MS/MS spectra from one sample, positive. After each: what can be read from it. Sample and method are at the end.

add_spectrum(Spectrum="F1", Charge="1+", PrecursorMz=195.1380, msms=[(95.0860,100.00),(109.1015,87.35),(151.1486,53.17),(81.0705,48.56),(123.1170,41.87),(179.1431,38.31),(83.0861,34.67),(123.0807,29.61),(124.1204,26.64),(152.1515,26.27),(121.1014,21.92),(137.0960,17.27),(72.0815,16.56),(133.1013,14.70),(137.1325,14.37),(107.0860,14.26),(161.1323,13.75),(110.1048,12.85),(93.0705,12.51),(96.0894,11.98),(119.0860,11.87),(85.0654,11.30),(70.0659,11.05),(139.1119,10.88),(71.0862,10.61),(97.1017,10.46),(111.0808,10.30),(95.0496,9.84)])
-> Losses from the precursor: CO2 to 151.1486. Fragments with one fitting formula: 151.1486 C11H19+, 139.1119 C9H15O+, 137.1325 C10H17+, 137.0960 C9H13O+, 133.1013 C10H13+, 123.1170 C9H15+, 123.0807 C8H11O+, 121.1014 C9H13+, 119.0860 C9H11+, 111.0808 C7H11O+, 109.1015 C8H13+, 107.0860 C8H11+, 97.1017 C7H13+, 95.0860 C7H11+, 95.0496 C6H7O+, 93.0705 C7H9+, 85.0654 C5H9O+, 83.0861 C6H11+, 81.0705 C6H9+. It comes off at 11.1 min.

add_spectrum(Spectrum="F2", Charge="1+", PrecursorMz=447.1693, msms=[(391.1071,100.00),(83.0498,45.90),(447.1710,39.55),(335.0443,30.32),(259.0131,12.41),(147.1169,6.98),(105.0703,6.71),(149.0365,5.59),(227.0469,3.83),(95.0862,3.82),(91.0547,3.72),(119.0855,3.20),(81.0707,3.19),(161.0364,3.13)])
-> Losses from the precursor: C4H8 to 391.1071. Fragments with one fitting formula: 147.1169 C11H15+, 105.0703 C8H9+, 83.0498 C5H7O+. It comes off at 11.3 min.

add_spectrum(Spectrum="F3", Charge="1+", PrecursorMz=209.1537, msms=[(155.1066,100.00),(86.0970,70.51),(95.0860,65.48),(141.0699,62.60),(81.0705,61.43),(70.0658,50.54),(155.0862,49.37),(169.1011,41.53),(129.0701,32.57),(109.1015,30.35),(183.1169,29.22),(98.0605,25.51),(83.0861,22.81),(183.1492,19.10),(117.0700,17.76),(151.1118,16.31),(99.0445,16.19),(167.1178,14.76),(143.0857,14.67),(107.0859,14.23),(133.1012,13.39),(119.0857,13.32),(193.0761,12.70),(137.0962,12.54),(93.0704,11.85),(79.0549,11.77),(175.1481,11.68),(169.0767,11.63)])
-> Fragments with one fitting formula: 167.1178 C9H15N2O+, 155.1066 C9H15O2+, 151.1118 C10H15O+, 137.0962 C9H13O+, 133.1012 C10H13+, 119.0857 C9H11+, 109.1015 C8H13+, 107.0859 C8H11+, 99.0445 C5H7O2+, 95.0860 C7H11+, 93.0704 C7H9+, 86.0970 C5H12N+, 83.0861 C6H11+, 81.0705 C6H9+, 79.0549 C6H7+. Possible markers: 86.0970 (leucine or isoleucine immonium). It comes off at 11.0 min.

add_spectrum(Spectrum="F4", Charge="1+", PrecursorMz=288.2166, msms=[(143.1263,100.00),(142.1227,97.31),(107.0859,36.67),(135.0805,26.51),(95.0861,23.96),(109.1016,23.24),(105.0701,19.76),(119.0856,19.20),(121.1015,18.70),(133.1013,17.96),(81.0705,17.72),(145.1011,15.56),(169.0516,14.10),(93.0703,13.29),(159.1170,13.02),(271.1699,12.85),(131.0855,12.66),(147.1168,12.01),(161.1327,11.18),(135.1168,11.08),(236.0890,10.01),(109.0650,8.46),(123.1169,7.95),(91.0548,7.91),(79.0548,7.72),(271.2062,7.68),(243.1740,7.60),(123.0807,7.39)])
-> Fragments with one fitting formula: 142.1227 C8H16NO+, 123.1169 C9H15+, 109.1016 C8H13+, 95.0861 C7H11+, 81.0705 C6H9+, 79.0548 C6H7+. It comes off at 11.1 min.

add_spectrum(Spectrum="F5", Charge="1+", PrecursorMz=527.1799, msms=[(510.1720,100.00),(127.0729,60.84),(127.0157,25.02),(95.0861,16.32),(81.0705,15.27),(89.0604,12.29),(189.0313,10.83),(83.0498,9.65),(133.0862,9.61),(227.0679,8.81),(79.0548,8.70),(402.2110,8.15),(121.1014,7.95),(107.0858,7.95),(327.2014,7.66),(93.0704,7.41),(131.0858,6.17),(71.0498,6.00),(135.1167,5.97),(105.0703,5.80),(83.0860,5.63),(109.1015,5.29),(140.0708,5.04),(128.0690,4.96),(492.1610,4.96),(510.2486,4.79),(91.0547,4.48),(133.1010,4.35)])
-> Fragments with one fitting formula: 140.0708 C7H10NO2+, 135.1167 C10H15+, 133.0862 C6H13O3+, 131.0858 C10H11+, 121.1014 C9H13+, 109.1015 C8H13+, 107.0858 C8H11+, 105.0703 C8H9+, 95.0861 C7H11+, 93.0704 C7H9+, 89.0604 C4H9O2+, 83.0860 C6H11+, 83.0498 C5H7O+, 81.0705 C6H9+, 79.0548 C6H7+, 71.0498 C4H7O+. It comes off at 11.0 min.

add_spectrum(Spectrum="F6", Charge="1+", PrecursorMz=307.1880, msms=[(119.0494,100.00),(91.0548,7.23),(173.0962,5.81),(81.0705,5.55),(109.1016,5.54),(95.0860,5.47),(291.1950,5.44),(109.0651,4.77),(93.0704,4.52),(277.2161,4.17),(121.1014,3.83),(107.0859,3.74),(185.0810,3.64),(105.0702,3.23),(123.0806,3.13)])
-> C16H28NaO4+; most likely C16H28O4 as [M+Na]+. No structure assigned. It comes off at 11.4 min.
Annotated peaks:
- 81.0705 = C6H9+
- 91.0548 = C7H7+
- 93.0704 = C7H9+
- 95.0860 = C7H11+
- 109.0651 = C7H9O+
- 109.1016 = C8H13+
- 119.0494 = C8H7O+

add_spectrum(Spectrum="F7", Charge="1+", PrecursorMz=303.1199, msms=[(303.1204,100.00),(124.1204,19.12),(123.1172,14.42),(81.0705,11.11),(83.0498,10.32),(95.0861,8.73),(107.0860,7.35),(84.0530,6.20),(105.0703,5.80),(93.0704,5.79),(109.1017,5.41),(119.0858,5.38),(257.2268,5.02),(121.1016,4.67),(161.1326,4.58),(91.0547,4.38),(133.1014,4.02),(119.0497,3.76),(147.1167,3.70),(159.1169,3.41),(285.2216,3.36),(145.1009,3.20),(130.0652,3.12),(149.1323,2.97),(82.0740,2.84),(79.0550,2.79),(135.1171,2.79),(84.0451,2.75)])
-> C15H20NaO5+; most likely C15H20O5 as [M+Na]+. No structure assigned. This scan alone may not settle the call. It comes off at 11.2 min.
Annotated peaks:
- 79.0550 = C6H7+
- 81.0705 = C6H9+
- 83.0498 = C5H7O+
- 91.0547 = C7H7+
- 93.0704 = C7H9+
- 95.0861 = C7H11+
- 105.0703 = C8H9+
- 107.0860 = C8H11+
- 109.1017 = C8H13+
- 119.0497 = C8H7O+
- 119.0858 = C9H11+
- 121.1016 = C9H13+
- 123.1172 = C9H15+
- 133.1014 = C10H13+
- 135.1171 = C10H15+
- 145.1009 = C11H13+
- 147.1167 = C11H15+
- 149.1323 = C11H17+
- 159.1169 = C12H15+
- 161.1326 = C12H17+
- 303.1204 = precursor

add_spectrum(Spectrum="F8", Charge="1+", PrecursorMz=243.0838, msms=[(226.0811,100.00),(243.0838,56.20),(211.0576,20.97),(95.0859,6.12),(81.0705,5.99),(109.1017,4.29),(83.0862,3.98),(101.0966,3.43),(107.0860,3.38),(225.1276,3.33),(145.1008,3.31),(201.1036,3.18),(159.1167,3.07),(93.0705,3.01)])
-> C15H15OS+; most likely C15H14OS as [M+H]+. No structure assigned. It comes off at 11.4 min.
Chance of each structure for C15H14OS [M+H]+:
- 9,9-dimethylthioxanthene 10-oxide, CC1(C)c2ccccc2S(=O)c2ccccc21: 10%
- 2,7-dimethyl-9H-thioxanthene 10-oxide, Cc1ccc2c(c1)Cc1cc(C)ccc1S2=O: 7%
- 2-ethyl-8-methyldibenzothiophene 5-oxide, CCc1ccc2c(c1)-c1cc(C)ccc1S2=O: 4%
- 1,2-dimethyl-9H-thioxanthene 10-oxide, Cc1ccc2c(c1C)Cc1ccccc1S2=O: 4%
- other: 75%
Annotated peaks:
- 81.0705 = C6H9+
- 95.0859 = C7H11+
- 211.0576 = C14H11S+ (loss of CH4O)
- 226.0811 = C15H14S+•
- 243.0838 = precursor

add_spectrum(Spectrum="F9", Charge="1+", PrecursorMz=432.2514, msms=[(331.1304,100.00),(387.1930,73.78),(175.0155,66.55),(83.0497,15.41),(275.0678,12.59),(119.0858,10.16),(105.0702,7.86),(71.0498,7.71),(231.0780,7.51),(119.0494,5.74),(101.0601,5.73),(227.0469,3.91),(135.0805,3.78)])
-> Fragments with one fitting formula: 119.0858 C9H11+, 105.0702 C8H9+, 101.0601 C5H9O2+, 83.0497 C5H7O+. Candidate ion formulas, none certain: C21H39NO6P+ (96% of fragment height). It comes off at 11.1 min.

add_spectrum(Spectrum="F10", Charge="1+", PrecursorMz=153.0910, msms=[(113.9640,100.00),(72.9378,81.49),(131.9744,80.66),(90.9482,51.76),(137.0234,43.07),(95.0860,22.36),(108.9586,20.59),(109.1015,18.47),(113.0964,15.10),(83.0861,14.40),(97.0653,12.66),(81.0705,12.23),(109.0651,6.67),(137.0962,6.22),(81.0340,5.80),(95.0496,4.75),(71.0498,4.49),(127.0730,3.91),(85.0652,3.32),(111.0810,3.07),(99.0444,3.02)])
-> Composition C9H13O2+; not identified further. Much of the strong signal is not assigned to this ion. It comes off at 11.4 min.

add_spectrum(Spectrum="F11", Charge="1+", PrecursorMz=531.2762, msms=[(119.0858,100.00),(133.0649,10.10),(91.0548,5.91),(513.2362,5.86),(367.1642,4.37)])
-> Fragments with one fitting formula: 119.0858 C9H11+, 91.0548 C7H7+. Candidate ion formulas, none certain: C21H43N2O13+ (75% of fragment height). It comes off at 11.2 min.

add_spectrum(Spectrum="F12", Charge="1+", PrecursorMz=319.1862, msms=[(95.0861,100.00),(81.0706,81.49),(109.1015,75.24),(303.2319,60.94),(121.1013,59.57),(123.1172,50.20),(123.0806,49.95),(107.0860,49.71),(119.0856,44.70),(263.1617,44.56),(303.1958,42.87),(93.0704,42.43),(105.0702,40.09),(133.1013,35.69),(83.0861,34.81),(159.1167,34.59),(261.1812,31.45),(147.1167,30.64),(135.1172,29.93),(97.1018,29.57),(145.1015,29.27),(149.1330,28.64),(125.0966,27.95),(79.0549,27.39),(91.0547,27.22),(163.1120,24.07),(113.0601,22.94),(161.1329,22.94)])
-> C14H27N2O6+; most likely C14H23NO6 as [M+NH4]+. No structure assigned. This ion alone may not settle the call. It comes off at 11.3 min.
Annotated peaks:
- 79.0549 = C6H7+
- 81.0706 = C6H9+
- 83.0861 = C6H11+
- 91.0547 = C7H7+
- 93.0704 = C7H9+
- 95.0861 = C7H11+
- 97.1018 = C7H13+
- 105.0702 = C8H9+
- 107.0860 = C8H11+
- 109.1015 = C8H13+
- 113.0601 = C6H9O2+
- 119.0856 = C9H11+
- 121.1013 = C9H13+
- 123.0806 = C8H11O+
- 123.1172 = C9H15+
- 125.0966 = C8H13O+
- 133.1013 = C10H13+
- 135.1172 = C10H15+
- 145.1015 = C11H13+
- 147.1167 = C11H15+
- 149.1330 = C11H17+
- 159.1167 = C12H15+
- 161.1329 = C12H17+
- 163.1120 = C11H15O+
- 261.1812 = C12H25N2O4+ (loss of C2H2O2)
- 263.1617 = C11H23N2O5+ (loss of C3H4O)

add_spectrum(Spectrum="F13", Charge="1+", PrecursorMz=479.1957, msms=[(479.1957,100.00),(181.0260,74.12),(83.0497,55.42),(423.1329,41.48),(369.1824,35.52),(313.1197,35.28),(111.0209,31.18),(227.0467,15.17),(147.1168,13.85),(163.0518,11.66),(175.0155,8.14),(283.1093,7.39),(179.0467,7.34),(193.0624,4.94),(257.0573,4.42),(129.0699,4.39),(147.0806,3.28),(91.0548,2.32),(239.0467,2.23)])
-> Losses from the precursor: C4H8 to 423.1329. Fragments with one fitting formula: 147.1168 C11H15+, 129.0699 C10H9+, 83.0497 C5H7O+. Candidate ion formulas, none certain: C21H37O8P2+ (98% of fragment height). It comes off at 11.1 min.

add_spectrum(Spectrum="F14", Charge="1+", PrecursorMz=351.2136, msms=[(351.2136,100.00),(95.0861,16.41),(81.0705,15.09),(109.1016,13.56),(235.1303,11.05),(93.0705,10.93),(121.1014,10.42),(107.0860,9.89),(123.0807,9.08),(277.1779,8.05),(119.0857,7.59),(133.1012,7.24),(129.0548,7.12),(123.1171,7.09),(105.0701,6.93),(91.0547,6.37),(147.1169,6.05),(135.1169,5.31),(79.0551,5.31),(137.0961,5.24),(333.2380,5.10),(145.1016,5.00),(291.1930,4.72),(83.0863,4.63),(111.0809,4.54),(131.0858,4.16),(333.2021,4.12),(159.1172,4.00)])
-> C18H32NaO5+; most likely C18H32O5 as [M+Na]+. No structure assigned. It comes off at 11.3 min.
Annotated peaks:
- 79.0551 = C6H7+
- 81.0705 = C6H9+
- 83.0863 = C6H11+
- 91.0547 = C7H7+
- 93.0705 = C7H9+
- 95.0861 = C7H11+
- 105.0701 = C8H9+
- 107.0860 = C8H11+
- 109.1016 = C8H13+
- 111.0809 = C7H11O+
- 119.0857 = C9H11+
- 121.1014 = C9H13+
- 123.0807 = C8H11O+
- 123.1171 = C9H15+
- 129.0548 = C6H9O3+
- 131.0858 = C10H11+
- 133.1012 = C10H13+
- 135.1169 = C10H15+
- 137.0961 = C9H13O+
- 145.1016 = C11H13+
- 147.1169 = C11H15+
- 159.1172 = C12H15+
- 235.1303 = C12H20NaO3+
- 277.1779 = C15H26NaO3+ (loss of C3H6O2)
- 291.1930 = C16H28NaO3+ (loss of C2H4O2)
- 351.2136 = precursor

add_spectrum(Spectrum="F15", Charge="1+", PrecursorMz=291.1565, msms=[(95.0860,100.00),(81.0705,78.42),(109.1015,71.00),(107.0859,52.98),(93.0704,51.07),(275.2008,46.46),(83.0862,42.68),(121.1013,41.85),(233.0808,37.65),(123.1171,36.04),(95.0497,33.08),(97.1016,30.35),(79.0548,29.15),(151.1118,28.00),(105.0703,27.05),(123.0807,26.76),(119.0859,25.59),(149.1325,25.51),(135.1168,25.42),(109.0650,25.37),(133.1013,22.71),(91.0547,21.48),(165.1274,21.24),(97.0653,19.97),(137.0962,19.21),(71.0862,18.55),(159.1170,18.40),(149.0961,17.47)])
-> C15H24NaO4+; most likely C15H24O4 as [M+Na]+. No structure assigned. It comes off at 11.3 min.
Annotated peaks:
- 71.0862 = C5H11+
- 79.0548 = C6H7+
- 81.0705 = C6H9+
- 83.0862 = C6H11+
- 91.0547 = C7H7+
- 93.0704 = C7H9+
- 95.0497 = C6H7O+
- 95.0860 = C7H11+
- 97.0653 = C6H9O+
- 97.1016 = C7H13+
- 105.0703 = C8H9+
- 107.0859 = C8H11+
- 109.0650 = C7H9O+
- 109.1015 = C8H13+
- 119.0859 = C9H11+
- 121.1013 = C9H13+
- 123.0807 = C8H11O+
- 123.1171 = C9H15+
- 133.1013 = C10H13+
- 135.1168 = C10H15+
- 137.0962 = C9H13O+
- 149.0961 = C10H13O+
- 149.1325 = C11H17+
- 151.1118 = C10H15O+
- 159.1170 = C12H15+
- 165.1274 = C11H17O+

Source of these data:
The study covers: Fungi, Bacteria, Eukaryota
Preparation in this study: Sediment extracts analysed by UHPLC coupled to Q Exactive Orbitrap mass spectrometer.
Study design: Ocean sediments from the Arctic and the Gulf of Maine were profiled by untargeted metabolomics. The runs are single environmental samples with no treatment groups.
Method: UHPLC Q Exactive Orbitrap
Material: ocean sediment
Title: Ocean Sediments
